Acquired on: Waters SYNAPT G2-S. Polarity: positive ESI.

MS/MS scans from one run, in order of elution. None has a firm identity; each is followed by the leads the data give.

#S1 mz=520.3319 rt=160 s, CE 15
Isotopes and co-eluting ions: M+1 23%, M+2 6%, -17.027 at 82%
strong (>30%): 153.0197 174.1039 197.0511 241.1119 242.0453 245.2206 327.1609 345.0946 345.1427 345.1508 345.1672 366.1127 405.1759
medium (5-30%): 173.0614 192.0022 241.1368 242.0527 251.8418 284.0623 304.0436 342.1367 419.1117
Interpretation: Tentative composition C22H50NO12+. A better scan would help confirm this. Much of the strong signal is not assigned to this ion.

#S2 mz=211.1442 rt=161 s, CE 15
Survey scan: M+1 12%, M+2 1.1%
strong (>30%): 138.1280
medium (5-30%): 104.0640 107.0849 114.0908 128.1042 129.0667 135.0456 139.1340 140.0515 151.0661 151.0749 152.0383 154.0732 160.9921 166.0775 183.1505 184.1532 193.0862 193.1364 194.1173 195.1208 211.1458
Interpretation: Tentative composition C11H19N2O2+. (p = 0.87).
Peaks: 107.0849 C8H11+ (C3H8N2O2 lost); 114.0908 C6H12NO+ (C5H7NO lost); 129.0667 C5H9N2O2+ (C6H10 lost); 138.1280 C9H16N+ (C2H3NO2 lost); 151.0749 C9H11O2+ (C2H8N2 lost); 183.1505 C10H19N2O+ (CO lost); 194.1173 C11H16NO2+ (NH3 lost); 211.1458 C11H19N2O2+ precursor
Chance of each structure for C11H18N2O2 [M+H]+: 30% Cyclo(proline-leucine), CC(C)CC1NC(=O)C2CCCN2C1=O; 70% not listed

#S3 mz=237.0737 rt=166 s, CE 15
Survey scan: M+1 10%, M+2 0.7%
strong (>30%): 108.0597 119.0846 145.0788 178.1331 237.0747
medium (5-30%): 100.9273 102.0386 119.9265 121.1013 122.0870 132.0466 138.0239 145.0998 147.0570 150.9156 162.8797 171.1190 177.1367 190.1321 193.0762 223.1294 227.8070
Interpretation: Unknown.

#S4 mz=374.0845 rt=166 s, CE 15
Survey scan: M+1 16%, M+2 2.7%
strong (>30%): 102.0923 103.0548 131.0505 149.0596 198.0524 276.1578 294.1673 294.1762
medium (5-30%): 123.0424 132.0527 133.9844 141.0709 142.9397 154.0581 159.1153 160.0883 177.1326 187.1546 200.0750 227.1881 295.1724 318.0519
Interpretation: Losses from the precursor: C6H8O6 to 198.0524. By mass alone: 141.0709 C11H9+, 103.0548 C8H7+, 102.0923 C5H12NO+.

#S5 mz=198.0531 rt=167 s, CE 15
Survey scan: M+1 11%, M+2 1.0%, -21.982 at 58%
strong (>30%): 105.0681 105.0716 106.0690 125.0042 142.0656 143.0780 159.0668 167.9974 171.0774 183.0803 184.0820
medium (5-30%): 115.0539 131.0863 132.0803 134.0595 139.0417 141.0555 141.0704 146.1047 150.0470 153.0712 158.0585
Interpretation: Tentative composition C10H9NNaO2+. This ion alone may not settle the call. Much of the strong signal is not assigned to this ion.

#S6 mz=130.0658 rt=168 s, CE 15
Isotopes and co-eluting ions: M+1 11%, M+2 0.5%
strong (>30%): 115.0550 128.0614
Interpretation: Composition C9H8N+; not identified further. Possibly formed in the source.

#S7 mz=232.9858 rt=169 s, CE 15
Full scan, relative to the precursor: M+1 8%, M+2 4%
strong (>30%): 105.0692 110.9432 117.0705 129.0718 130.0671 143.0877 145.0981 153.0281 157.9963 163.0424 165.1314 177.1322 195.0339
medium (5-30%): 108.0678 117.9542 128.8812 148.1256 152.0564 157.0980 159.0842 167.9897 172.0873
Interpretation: Losses from the precursor: SO3 to 153.0281.

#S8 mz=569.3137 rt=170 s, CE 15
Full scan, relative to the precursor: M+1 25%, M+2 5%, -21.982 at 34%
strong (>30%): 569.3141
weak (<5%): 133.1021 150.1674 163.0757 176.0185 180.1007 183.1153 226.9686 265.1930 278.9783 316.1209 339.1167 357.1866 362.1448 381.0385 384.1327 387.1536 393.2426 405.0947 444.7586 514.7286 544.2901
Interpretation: Tentative composition C24H50NaO13+. This ion alone may not settle the call.

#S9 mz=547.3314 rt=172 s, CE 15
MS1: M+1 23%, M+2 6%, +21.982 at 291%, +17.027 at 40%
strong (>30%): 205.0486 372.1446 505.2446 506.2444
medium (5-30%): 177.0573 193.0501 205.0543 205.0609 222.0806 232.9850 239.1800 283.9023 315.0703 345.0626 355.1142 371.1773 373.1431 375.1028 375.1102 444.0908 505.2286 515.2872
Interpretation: Tentative composition C24H51O13+. A better scan would help confirm this. Much of the strong signal is not assigned to this ion.

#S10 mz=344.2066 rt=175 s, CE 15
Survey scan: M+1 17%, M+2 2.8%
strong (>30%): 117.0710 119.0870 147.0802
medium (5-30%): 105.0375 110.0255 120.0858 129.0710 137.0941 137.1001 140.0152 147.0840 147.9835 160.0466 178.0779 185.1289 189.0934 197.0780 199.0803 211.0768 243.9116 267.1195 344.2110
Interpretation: Composition C17H30NO6+; not identified further. A better scan would help confirm this. Much of the strong signal is not assigned to this ion.

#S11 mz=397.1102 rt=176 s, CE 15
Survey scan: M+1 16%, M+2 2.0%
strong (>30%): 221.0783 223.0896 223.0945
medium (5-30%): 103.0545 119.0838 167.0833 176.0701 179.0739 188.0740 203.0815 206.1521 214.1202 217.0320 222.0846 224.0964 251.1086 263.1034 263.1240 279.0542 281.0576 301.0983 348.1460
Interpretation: Losses from the precursor: C6H8O6 to 221.0783. By mass alone: 103.0545 C8H7+.

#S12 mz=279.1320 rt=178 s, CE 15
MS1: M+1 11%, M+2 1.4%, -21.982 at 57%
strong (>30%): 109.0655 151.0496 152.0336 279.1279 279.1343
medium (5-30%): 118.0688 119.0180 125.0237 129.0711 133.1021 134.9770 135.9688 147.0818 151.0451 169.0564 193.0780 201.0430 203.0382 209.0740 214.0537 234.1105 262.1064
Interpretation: Tentative composition C12H20N2NaO4+. Class: Carboxylic acids and derivatives. This ion alone may not settle the call. (p = 0.82).
Peaks: 109.0655 C7H9O+ (C5H11N2NaO3 lost); 125.0237 C6H5O3+ (C6H15N2NaO lost); 129.0711 C10H9+ (C2H11N2NaO4 lost); 133.1021 C10H13+ (C2H7N2NaO4 lost); 147.0818 C10H11O+ (C2H9N2NaO3 lost); 151.0496 C7H7N2O2+ (C5H13NaO2 lost); 152.0336 C7H6NO3+ (C5H14NNaO lost); 234.1105 C11H17NNaO3+ (CH3NO lost); 262.1064 C12H17NNaO4+ (NH3 lost); 279.1343 C12H20N2NaO4+ precursor

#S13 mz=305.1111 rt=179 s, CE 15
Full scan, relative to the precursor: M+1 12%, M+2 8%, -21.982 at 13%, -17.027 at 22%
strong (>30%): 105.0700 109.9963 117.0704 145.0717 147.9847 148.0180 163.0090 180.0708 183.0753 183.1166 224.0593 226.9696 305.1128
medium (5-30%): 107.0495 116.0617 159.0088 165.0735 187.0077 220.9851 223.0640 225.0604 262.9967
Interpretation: By mass alone: 117.0704 C9H9+, 105.0700 C8H9+.

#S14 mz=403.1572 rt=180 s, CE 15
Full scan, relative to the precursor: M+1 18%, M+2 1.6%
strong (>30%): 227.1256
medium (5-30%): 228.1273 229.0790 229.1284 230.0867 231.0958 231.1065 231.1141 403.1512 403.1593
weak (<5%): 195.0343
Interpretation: Composition C16H28NaO10+; not identified further. A better scan would help confirm this. (p = 0.93).
Peaks: 227.1256 C10H20NaO4+ (C6H8O6 lost); 403.1593 C16H28NaO10+ precursor

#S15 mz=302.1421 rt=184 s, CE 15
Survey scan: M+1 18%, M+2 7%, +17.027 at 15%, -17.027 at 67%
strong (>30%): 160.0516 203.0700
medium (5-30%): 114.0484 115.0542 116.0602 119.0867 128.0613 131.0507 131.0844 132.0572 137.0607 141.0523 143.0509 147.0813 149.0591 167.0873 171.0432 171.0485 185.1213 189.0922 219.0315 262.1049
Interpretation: By mass alone: 119.0867 C9H11+, 115.0542 C9H7+.
